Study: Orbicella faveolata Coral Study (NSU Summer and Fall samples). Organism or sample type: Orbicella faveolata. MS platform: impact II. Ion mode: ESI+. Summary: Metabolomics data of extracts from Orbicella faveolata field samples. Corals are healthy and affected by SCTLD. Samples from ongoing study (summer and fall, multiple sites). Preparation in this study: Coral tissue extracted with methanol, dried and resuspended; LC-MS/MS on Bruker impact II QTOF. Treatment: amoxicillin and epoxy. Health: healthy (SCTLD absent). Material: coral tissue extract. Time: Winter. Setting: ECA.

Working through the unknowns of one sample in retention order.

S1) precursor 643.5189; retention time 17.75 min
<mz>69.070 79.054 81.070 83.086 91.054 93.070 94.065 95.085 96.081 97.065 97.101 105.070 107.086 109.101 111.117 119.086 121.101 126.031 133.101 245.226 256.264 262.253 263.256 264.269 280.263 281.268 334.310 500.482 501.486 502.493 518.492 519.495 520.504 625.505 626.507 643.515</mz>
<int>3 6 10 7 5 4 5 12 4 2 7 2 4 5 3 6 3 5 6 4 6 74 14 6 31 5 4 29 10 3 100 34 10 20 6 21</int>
<ann>"" "C6H7+" "C6H9+" "C6H11+" "C7H7+" "" "C6H8N+" "C7H11+" "" "" "C7H13+" "" "" "C8H13+" "" "C9H11+" "" "C2H9NO3P+" "C10H13+" "" "" "C18H32N+" "" "C18H34N+" "C18H34NO+" "" "C22H40NO+" "C34H62NO+" "" "" "C34H64NO2+" "" "" "C36H70N2O4P+ (H2O lost)" "" "C36H72N2O5P+ precursor"</ann>
What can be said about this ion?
Ion formula probably C36H72N2O5P+. Confidence 0.73.
Possible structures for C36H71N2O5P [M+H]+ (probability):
  CCCCCCCCCC=CCCC=CC(O)C(COP(=O)(O)CCN)NC(=O)CCCCCCCCCCCCCCC 56%
  none of these 44%

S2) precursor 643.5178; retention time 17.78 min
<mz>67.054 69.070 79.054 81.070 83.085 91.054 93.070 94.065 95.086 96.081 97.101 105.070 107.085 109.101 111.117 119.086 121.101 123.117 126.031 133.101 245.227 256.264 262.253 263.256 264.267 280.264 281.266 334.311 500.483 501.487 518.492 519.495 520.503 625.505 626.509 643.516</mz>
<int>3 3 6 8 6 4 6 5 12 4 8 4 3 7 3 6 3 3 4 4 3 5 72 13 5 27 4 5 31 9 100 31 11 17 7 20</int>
<ann>"" "" "C6H7+" "C6H9+" "C6H11+" "C7H7+" "C7H9+" "C6H8N+" "C7H11+" "" "C7H13+" "C8H9+" "" "C8H13+" "" "C9H11+" "" "" "C2H9NO3P+" "C10H13+" "" "C16H34NO+" "C18H32N+" "" "C18H34N+" "C18H34NO+" "" "C22H40NO+" "C34H62NO+" "" "C34H64NO2+" "" "" "C36H70N2O4P+ (H2O lost)" "" "C36H72N2O5P+ precursor"</ann>
Identity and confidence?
Ion formula probably C36H72N2O5P+. Confidence 0.73.
Possible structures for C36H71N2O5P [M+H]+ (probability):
  CCCCCCCCCC=CCCC=CC(O)C(COP(=O)(O)CCN)NC(=O)CCCCCCCCCCCCCCC 56%
  none of these 44%

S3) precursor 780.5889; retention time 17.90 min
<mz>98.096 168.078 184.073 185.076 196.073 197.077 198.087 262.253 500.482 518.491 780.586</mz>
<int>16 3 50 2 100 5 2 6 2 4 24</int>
<ann>"C6H12N+" "" "" "" "C6H15NO4P+" "" "" "C18H32N+" "" "C34H64NO2+" "C45H83NO7P+ precursor"</ann>
Annotation?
Ion formula probably C45H83NO7P+.

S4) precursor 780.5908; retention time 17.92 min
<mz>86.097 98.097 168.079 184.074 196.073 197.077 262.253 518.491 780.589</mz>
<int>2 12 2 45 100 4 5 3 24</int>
<ann>"" "C6H12N+" "" "" "C6H15NO4P+" "" "C18H32N+" "" "C45H83NO7P+ precursor"</ann>
What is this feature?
Ion formula probably C45H83NO7P+.

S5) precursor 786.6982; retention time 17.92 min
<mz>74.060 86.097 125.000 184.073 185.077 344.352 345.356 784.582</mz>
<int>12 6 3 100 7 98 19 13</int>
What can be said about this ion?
Small ions: 86.097 C5H12N+, 74.060 C3H8NO+.

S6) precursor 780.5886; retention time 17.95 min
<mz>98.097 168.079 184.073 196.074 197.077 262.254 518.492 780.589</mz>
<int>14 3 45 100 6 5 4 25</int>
<ann>"C6H12N+" "" "" "C6H15NO4P+" "" "C18H32N+" "" "C45H83NO7P+ precursor"</ann>
What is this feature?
Ion formula probably C45H83NO7P+.

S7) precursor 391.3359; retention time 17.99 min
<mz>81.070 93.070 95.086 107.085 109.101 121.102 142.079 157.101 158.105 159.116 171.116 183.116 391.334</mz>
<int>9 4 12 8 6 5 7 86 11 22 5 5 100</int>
<ann>"C6H9+" "C7H9+" "C7H11+" "C8H11+" "C8H13+" "" "" "C12H13+" "" "C12H15+" "C13H15+" "C14H15+" "C29H43+ precursor"</ann>
What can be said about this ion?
Ion formula probably C29H43+. Another ion of the same compound would help confirm this. Confidence 0.74.

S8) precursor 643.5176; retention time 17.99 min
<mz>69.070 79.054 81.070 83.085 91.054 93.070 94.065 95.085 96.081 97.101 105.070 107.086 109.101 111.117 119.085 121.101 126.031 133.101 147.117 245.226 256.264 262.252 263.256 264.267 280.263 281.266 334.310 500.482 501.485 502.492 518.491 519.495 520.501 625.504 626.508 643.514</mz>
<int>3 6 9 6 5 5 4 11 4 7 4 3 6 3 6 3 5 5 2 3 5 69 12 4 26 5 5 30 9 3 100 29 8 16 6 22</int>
<ann>"" "C6H7+" "C6H9+" "C6H11+" "C7H7+" "C7H9+" "C6H8N+" "C7H11+" "" "C7H13+" "" "" "C8H13+" "" "C9H11+" "" "C2H9NO3P+" "C10H13+" "" "" "C16H34NO+" "C18H32N+" "" "C18H34N+" "C18H34NO+" "" "C22H40NO+" "C34H62NO+" "" "" "C34H64NO2+" "" "" "C36H70N2O4P+ (H2O lost)" "" "C36H72N2O5P+ precursor"</ann>
Annotation?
C36H72N2O5P+; most likely C36H71N2O5P as [M+H]+. No structure assigned. Confidence 0.70.
Possible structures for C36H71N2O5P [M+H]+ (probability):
  CCCCCCCCCC=CCCC=CC(O)C(COP(=O)(O)CCN)NC(=O)CCCCCCCCCCCCCCC 56%
  none of these 44%
